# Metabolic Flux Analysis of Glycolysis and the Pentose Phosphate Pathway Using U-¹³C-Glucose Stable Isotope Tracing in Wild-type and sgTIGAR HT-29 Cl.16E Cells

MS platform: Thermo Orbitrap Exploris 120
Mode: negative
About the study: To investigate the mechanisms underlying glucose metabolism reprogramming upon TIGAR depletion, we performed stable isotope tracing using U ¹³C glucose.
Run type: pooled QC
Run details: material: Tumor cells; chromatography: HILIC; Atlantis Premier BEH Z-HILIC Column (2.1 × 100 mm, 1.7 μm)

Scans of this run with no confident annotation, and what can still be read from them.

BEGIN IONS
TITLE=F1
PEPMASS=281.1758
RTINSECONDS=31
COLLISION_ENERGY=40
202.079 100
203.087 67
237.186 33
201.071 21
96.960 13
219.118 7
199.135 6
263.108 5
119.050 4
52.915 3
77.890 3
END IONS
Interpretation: Precursor loses CO2 to 237.186. Best ion formula, uncertain: C16H25O4-. The spectrum may be mixed.

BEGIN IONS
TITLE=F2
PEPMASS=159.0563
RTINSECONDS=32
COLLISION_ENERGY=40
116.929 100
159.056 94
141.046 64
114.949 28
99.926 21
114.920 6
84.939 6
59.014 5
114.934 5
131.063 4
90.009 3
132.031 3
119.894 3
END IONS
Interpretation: Precursor loses H2O to 141.046. By mass alone: 141.046 C9H5N2-.

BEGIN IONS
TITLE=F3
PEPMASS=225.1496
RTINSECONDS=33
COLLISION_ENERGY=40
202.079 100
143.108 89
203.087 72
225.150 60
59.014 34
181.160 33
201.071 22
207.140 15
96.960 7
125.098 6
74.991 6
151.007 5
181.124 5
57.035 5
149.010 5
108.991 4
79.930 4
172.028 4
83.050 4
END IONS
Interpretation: Precursor loses CO2 to 181.160. Likely formula C13H22O3 ([M-H]-, ion C13H21O3-). The spectrum may be mixed.

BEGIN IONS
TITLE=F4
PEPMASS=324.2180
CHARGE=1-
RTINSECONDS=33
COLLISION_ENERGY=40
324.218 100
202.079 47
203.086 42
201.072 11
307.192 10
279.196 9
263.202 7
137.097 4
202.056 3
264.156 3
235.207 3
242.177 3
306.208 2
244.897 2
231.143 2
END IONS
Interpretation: Precursor loses NH3 to 307.192, CH3NO to 279.196. Best ion formula, uncertain: C18H30NO4-.

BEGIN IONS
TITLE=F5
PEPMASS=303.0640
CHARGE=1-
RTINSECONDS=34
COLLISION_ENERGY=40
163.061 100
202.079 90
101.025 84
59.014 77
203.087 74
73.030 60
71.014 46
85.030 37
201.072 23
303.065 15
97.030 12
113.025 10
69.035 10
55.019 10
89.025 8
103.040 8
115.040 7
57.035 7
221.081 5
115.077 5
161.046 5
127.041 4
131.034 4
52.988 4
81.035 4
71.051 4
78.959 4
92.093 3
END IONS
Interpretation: By mass alone: 163.061 C6H11O5-, 113.025 C5H5O3-, 101.025 C4H5O3-, 97.030 C5H5O2-, 85.030 C4H5O2-, 73.030 C3H5O2-, 71.014 C3H3O2-, 59.014 C2H3O2-.

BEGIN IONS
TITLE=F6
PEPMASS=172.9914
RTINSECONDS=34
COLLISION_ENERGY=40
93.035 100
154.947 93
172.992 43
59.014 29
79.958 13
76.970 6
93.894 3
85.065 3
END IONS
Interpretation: Precursor loses SO3 to 93.035. Tentatively Phenylsulfate, O=S(=O)(O)Oc1ccccc1 (C6H6O4S, [M-H]-). A better scan would help confirm this. (p = 0.60) The spectrum may be mixed.
Structure candidates for C6H6O4S [M-H]-, most likely first: Phenylsulfate, O=S(=O)(O)Oc1ccccc1, p=0.60; O-phenolsulfonic acid, O=S(=O)(O)c1ccccc1O, p=0.06; not listed, p=0.34

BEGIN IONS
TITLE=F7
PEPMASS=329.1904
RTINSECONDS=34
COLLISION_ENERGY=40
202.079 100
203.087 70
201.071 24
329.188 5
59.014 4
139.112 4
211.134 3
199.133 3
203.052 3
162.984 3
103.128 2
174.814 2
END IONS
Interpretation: Probably not a sample metabolite as such: copper adduct ion, CuC18H34O-. (p = 0.54) The spectrum may be mixed.

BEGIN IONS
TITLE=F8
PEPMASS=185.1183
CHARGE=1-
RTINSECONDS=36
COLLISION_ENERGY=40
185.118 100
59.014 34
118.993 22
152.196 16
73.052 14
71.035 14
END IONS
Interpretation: Ion formula C10H17O3-; adduct and structure open.

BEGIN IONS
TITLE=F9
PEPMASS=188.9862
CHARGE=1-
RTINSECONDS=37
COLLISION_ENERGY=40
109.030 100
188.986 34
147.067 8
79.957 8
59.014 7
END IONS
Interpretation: Precursor loses SO3 to 109.030. Likely formula C6H6O5S ([M-H]-, ion C6H5O5S-). (p = 0.88).
Structure candidates for C6H6O5S [M-H]-, most likely first: Quinol sulfate, O=S(=O)(O)Oc1ccc(O)cc1, p=0.30; Dobesilic acid, O=S(=O)(O)c1cc(O)ccc1O, p=0.08; resorcinol sulfate, O=S(=O)(O)Oc1cccc(O)c1, p=0.08; not listed, p=0.54

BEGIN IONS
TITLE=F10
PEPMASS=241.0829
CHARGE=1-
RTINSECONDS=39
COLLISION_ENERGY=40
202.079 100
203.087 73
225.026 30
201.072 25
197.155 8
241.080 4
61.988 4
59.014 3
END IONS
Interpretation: Best ion formula, uncertain: C10H13N2O5-. The call may need more than this one scan. Some main peaks are unassigned, so the spectrum may be mixed. The spectrum may be mixed.

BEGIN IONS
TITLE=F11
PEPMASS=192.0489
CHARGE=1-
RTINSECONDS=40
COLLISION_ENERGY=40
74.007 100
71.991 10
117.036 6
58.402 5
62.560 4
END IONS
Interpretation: Likely formula C10H11NOS ([M-H]-, ion C10H10NOS-). Likely class: Benzene and substituted derivatives. (p = 0.97).
Structure candidates for C10H11NOS [M-H]-, most likely first: N-ethanethioyl-2-phenylacetamide, CC(=S)NC(=O)Cc1ccccc1, p=0.20; O=C(Cc1ccccc1)NC=CS (in silico), p=0.10; not listed, p=0.70

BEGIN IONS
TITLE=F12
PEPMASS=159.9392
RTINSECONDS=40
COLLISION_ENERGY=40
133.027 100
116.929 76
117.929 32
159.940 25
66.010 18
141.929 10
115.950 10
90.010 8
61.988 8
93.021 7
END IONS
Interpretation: Likely inorganic or metal-containing ion. (p = 0.80)

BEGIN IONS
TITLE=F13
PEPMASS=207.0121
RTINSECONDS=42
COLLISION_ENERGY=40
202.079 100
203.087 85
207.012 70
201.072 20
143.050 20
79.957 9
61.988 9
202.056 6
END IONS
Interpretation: Likely formula C10H8O3S ([M-H]-, ion C10H7O3S-). Some main peaks are unassigned, so the spectrum may be mixed.

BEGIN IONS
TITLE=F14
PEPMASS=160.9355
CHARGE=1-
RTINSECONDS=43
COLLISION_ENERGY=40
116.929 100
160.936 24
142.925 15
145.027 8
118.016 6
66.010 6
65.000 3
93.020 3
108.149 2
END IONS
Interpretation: Likely inorganic or metal-containing ion. (p = 0.80)

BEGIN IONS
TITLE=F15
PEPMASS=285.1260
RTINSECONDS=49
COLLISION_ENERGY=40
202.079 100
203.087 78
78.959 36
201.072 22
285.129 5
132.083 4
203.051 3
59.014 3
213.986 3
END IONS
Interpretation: Best ion formula, uncertain: C14H22O4P-. Some main peaks are unassigned, so the spectrum may be mixed.

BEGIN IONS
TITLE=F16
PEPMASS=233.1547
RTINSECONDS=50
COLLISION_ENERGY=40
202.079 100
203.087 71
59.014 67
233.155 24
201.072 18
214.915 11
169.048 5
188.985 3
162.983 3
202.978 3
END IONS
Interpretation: Likely formula C15H22O2 ([M-H]-, ion C15H21O2-). Some main peaks are unassigned, so the spectrum may be mixed. The spectrum may be mixed.

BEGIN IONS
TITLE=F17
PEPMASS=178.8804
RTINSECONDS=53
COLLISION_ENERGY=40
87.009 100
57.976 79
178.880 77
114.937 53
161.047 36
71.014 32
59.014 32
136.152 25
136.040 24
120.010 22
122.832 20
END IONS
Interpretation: Unknown. The spectrum may be mixed.

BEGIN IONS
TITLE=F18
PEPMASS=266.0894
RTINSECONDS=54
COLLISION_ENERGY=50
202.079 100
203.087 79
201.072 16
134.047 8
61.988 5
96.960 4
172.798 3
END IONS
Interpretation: Best ion formula, uncertain: C10H12N5O4-. Some main peaks are unassigned, so the spectrum may be mixed.

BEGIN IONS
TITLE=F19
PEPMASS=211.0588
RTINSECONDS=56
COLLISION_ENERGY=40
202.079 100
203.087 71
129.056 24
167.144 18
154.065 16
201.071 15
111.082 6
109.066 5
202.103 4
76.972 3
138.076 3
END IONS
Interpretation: By mass alone: 129.056 C6H9O3-, 111.082 C7H11O-. The spectrum may be mixed.
